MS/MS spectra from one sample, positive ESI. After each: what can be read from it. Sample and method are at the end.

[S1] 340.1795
- Large: 110.0707 [C5H8N3+]; 120.0796 [C8H10N+]; 147.0759; 155.0921 [C6H11N4O+]; 227.1042 [C13H13N3O+•]; 244.1294 [C13H16N4O+•]; 266.1248; 323.1451
- Medium: 86.0599 [C4H8NO+]; 86.0973 [C5H12N+]; 130.0470; 177.1032; 182.0812; 245.1290 [C14H17N2O2+]; 248.1147 [C11H14N5O2+]; 260.1158 [C17H14N3+]; 288.1136; 305.1335
-> [M+H]+ of C18H21N5O2; a weak lead is Alogliptin, Cn1c(=O)cc(N2CCCC(N)C2)n(Cc2ccccc2C#N)c1=O or something close to it. This scan alone may not settle the call. Confidence 0.68. RT 1.0 min.
Ranked candidates for C18H21N5O2 [M+H]+: 0.36 Alogliptin, Cn1c(=O)cc(N2CCCC(N)C2)n(Cc2ccccc2C#N)c1=O | 0.64 other

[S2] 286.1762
- Large: 127.0847; 155.0815 [C7H11N2O2+]; 229.1550 [C11H21N2O3+]
- Medium: 86.0973 [C5H12N+]; 136.0734; 156.0803 [C11H10N+]; 167.0813 [C8H11N2O2+]; 286.1761 [precursor]
- Small: 83.9751; 99.0572; 110.0717 [C5H8N3+]; 111.0655; 120.0801 [C8H10N+]; 141.0659 [C6H9N2O2+]; 145.0375; 156.0307; 175.1089; 193.0201
-> Ion formula probably C13H24N3O4+. Class: Carboxylic acids and derivatives. Confidence 0.59. RT 1.0 min.
Ranked candidates for C13H23N3O4 [M+H]+: 0.20 Gly-Pro-Ile, CCC(C)C(NC(=O)C1CCCN1C(=O)CN)C(=O)O | 0.13 Gly-Pro-Leu, CC(C)CC(NC(=O)C1CCCN1C(=O)CN)C(=O)O | 0.67 other

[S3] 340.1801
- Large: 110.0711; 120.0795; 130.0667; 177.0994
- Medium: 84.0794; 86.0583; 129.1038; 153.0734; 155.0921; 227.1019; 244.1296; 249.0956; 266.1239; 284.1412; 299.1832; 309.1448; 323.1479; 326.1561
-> By mass alone: 84.0794 C5H10N+. Formula: undetermined. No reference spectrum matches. RT 1.0 min.

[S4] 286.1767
- Large: 127.0854 [C6H11N2O+]
- Medium: 125.0690; 155.0839 [C12H11+]; 229.1564; 230.1564; 240.1781; 269.1467; 286.1777 [precursor]
- Small: 120.0908; 131.1100; 139.0313; 143.1262; 178.9781; 225.1040; 229.1151; 240.0609; 279.1337; 281.1036
-> Ion C13H24N3O4+, likely [M+H]+ of C13H23N3O4; structure open. This scan alone may not settle the call. Confidence 0.87. RT 1.0 min.
Ranked candidates for C13H23N3O4 [M+H]+: 0.14 Gly-Pro-Leu, CC(C)CC(NC(=O)C1CCCN1C(=O)CN)C(=O)O | 0.08 Gly-Pro-Ile, CCC(C)C(NC(=O)C1CCCN1C(=O)CN)C(=O)O | 0.04 Pro-Gly-Ile, CCC(C)C(NC(=O)CNC(=O)C1CCCN1)C(=O)O | 0.74 other

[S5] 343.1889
- Large: 130.0655 [C9H8N+]; 343.1882
- Medium: 84.0808 [C5H10N+]; 153.0648 [C7H9N2O2+]; 155.0828; 170.0623; 284.1396 [C16H18N3O2+]; 285.1436 [C14H17N6O+]; 326.1609 [C17H20N5O2+]
- Small: 110.0701 [C5H8N3+]; 122.1011; 125.0667; 129.1036; 159.0957; 173.0908; 244.1609; 283.1461; 322.8711
-> [M+H]+ of C17H22N6O2; a weak lead is NC(N)=NCCCC1NC(=O)C(Cc2c[nH]c3ccccc23)NC1=O or something close to it. This scan alone may not settle the call. Confidence 0.54. RT 1.0 min.
Ranked candidates for C17H22N6O2 [M+H]+: 0.54 NC(N)=NCCCC1NC(=O)C(Cc2c[nH]c3ccccc23)NC1=O | 0.46 other

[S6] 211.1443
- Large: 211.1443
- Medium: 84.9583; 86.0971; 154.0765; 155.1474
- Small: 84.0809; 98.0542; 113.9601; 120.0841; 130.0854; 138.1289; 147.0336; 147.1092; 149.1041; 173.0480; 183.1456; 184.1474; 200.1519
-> Ion C11H19N2O2+, likely [M+H]+ of C11H18N2O2; structure open. RT 1.0 min.

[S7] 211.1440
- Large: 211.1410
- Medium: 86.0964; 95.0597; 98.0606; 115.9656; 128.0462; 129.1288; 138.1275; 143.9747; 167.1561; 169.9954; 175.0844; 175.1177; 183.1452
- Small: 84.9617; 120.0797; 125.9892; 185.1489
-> Mass differences fit C3H9NO2 to 120.0797. By mass alone: 138.1275 C9H16N+, 98.0606 C5H8NO+, 95.0597 C5H7N2+, 86.0964 C5H12N+. Formula: undetermined. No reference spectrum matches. RT 1.0 min.

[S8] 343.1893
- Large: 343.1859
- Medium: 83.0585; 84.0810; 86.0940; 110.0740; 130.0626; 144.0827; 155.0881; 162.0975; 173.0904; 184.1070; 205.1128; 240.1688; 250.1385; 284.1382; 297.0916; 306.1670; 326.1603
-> Ion formula probably C17H23N6O2+. This scan alone may not settle the call. RT 1.0 min.

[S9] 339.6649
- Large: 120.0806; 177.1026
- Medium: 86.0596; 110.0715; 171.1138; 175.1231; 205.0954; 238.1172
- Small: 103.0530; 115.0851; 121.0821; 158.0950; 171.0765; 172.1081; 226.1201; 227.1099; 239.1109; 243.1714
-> By mass alone: 120.0806 C8H10N+, 115.0851 C5H11N2O+, 86.0596 C4H8NO+. Formula: undetermined. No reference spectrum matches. RT 1.0 min.

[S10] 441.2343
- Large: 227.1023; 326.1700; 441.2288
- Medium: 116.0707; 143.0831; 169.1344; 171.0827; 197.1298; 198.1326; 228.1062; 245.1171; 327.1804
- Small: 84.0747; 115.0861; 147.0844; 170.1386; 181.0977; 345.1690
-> By mass alone: 169.1344 C9H17N2O+, 116.0707 C5H10NO2+, 115.0861 C5H11N2O+. Formula: undetermined. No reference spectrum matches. RT 1.0 min.

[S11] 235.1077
- Large: 120.0807 [C8H10N+]; 235.1083 [precursor]
- Medium: 84.0801 [C5H10N+]; 87.0540 [C3H7N2O+]; 121.0855; 162.0914 [C10H12NO+]; 207.1103; 208.0582
- Small: 83.0578; 92.0546; 100.0754 [C5H10NO+]; 128.0494 [C9H6N+]; 138.9826; 147.1174 [C11H15+]; 171.0064; 175.1169; 190.0794; 202.0955
-> Ion C12H15N2O3+, likely [M+H]+ of C12H14N2O3; structure open. Confidence 0.85. RT 1.0 min.
Ranked candidates: 0.08 CYCLO(-PHE-SER), O=C1NC(Cc2ccccc2)C(=O)NC1CO as [M+H]+ | 0.04 CC1OC(=O)N(CCCc2ccncc2)C1=O as [M+H]+ (in silico) | 0.03 Ser-phe, NC(CO)C(=O)NC(Cc1ccccc1)C(=O)O as [M+H-H2O]+ | 0.85 other

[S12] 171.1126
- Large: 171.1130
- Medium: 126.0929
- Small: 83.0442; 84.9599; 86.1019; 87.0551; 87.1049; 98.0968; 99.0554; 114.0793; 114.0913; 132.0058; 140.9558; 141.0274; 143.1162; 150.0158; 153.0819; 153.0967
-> Composition C8H15N2O2+; not identified further. RT 1.1 min.

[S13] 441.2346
- Large: 169.1322 [C9H17N2O+]; 326.1696 [C15H24N3O5+]; 441.2356 [precursor]
- Medium: 197.1304 [C15H17+]; 227.1024 [C10H15N2O4+]; 245.1020 [C11H17O6+]
- Small: 84.0823; 102.0559 [C4H8NO2+]; 116.0718; 147.0795 [C10H11O+]; 170.1383; 171.1164 [C13H15+]; 181.0881; 229.1048; 327.1812; 344.1805 [C15H26N3O6+]; 355.1849 [C17H27N2O6+]; 416.2396
-> Ion C20H33N4O7+, likely [M+H]+ of C20H32N4O7; structure open. This scan alone may not settle the call. Confidence 0.86. RT 1.1 min.

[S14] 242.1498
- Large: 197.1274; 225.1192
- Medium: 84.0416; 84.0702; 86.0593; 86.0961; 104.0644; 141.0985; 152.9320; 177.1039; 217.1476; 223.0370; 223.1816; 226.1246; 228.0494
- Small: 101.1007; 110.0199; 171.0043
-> Composition C11H20N3O3+; not identified further. This scan alone may not settle the call. Much of the strong signal is not assigned to this ion. RT 1.1 min.

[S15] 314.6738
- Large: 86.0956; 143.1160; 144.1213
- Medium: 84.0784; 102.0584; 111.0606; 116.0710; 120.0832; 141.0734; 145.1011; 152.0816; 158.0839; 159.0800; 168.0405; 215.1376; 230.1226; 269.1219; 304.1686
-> By mass alone: 86.0956 C5H12N+. Formula: undetermined. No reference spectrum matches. RT 1.2 min.

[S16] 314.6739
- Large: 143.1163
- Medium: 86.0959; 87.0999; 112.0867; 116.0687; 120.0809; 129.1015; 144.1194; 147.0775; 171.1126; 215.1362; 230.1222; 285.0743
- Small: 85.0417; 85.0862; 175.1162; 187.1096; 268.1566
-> By mass alone: 86.0959 C5H12N+. Formula: undetermined. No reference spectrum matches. RT 1.2 min.

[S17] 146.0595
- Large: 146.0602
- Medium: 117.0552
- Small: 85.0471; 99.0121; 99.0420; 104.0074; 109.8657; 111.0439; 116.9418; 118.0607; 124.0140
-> Composition C9H8NO+; not identified further. This scan alone may not settle the call. RT 1.2 min.

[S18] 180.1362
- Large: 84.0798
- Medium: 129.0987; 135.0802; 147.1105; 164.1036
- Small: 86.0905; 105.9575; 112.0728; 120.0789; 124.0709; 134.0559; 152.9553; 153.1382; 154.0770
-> By mass alone: 84.0798 C5H10N+. Formula: undetermined. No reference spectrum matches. RT 1.2 min.

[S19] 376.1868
- Large: 233.1292 [C13H17N2O2+]; 261.1254 [C17H15N3+•]
- Medium: 116.0692 [C5H10NO2+]; 136.0766; 234.1322; 279.1331 [C14H19N2O4+]; 376.1916
- Small: 91.0543; 110.0532; 119.0469; 120.0496; 120.0807 [C8H10N+]; 147.0753; 238.1085 [C12H16NO4+]; 240.1382; 262.1106; 280.1381; 295.1161
-> Likely Pro-Tyr-Pro, O=C(NC(Cc1ccc(O)cc1)C(=O)N1CCCC1C(=O)O)C1CCCN1 or a close isomer (C19H25N3O5, [M+H]+). Confidence 0.71. RT 1.2 min.
Ranked candidates for C19H25N3O5 [M+H]+: 0.71 Pro-Tyr-Pro, O=C(NC(Cc1ccc(O)cc1)C(=O)N1CCCC1C(=O)O)C1CCCN1 | 0.29 other

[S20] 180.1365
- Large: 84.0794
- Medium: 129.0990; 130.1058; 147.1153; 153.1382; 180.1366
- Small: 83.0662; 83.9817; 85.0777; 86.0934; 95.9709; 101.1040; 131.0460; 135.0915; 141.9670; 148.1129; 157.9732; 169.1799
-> By mass alone: 84.0794 C5H10N+. Formula: undetermined. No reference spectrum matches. RT 1.2 min.

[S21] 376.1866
- Large: 233.1276 [C13H17N2O2+]; 261.1246
- Medium: 84.0794 [C5H10N+]; 116.0689; 120.0579; 136.0766; 136.0938; 155.0907; 164.0706 [C9H10NO2+]; 169.0984; 213.1191; 229.1252; 263.0674 [C12H11N2O5+]; 269.1075; 279.1355 [C17H17N3O+•]; 280.1418; 295.1080 [C17H15N2O3+]; 312.2005
-> Ion formula probably C19H26N3O5+. Confidence 0.59. RT 1.2 min.
Ranked candidates for C19H25N3O5 [M+H]+: 0.21 Pro-Tyr-Pro, O=C(NC(Cc1ccc(O)cc1)C(=O)N1CCCC1C(=O)O)C1CCCN1 | 0.07 Tyr-Pro-Pro, NC(Cc1ccc(O)cc1)C(=O)N1CCCC1C(=O)N1CCCC1C(=O)O | 0.04 O=C(NC(Cc1cccc(O)c1)C(=O)N1CCCC1C(=O)O)C1CCCN1 (in silico) | 0.03 O=C(NC(Cc1ccccc1O)C(=O)N1CCCC1C(=O)O)C1CCCN1 (in silico) | 0.65 other

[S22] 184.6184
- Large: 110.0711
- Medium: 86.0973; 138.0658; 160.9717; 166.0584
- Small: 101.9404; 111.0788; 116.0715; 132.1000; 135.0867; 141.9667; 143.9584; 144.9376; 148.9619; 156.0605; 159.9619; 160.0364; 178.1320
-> Formula: undetermined. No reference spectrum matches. RT 1.3 min.

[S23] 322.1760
- Large: 120.0792; 223.1075 [C11H15N2O3+]
- Medium: 110.0771; 121.0835; 203.1248; 215.1395 [C10H19N2O3+]; 219.1484 [C13H19N2O+]; 247.1450 [C14H19N2O2+]; 322.1729
- Small: 95.0585; 103.0542 [C8H7+]; 137.9885; 139.0973; 177.0975; 215.0785; 224.1099; 290.1624; 308.1716
-> Composition C16H24N3O4+; not identified further. Confidence 0.99. RT 1.3 min.

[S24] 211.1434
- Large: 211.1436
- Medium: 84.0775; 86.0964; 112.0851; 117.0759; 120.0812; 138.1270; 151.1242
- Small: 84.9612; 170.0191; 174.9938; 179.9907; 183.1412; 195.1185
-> Ion C11H19N2O2+, likely [M+H]+ of C11H18N2O2; structure open. RT 1.3 min.

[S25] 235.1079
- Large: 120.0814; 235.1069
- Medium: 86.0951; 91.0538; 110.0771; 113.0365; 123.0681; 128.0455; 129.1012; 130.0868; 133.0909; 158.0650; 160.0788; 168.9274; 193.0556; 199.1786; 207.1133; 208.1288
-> Ion C12H15N2O3+, likely [M+H]+ of C12H14N2O3; structure open. RT 1.3 min.

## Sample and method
Species named by the depositors: Homo sapiens
Acquired on: maXis
Medium: brain heart infusion broth
Method: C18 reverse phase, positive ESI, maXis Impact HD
Strain: Staphylococcus capitis SK14
Setting: aerobic
Material: culture supernatant
Extract: SPE, 100% methanol elution
Dataset: HMP cultures full set
Keywords: bacteria, cultures, gut
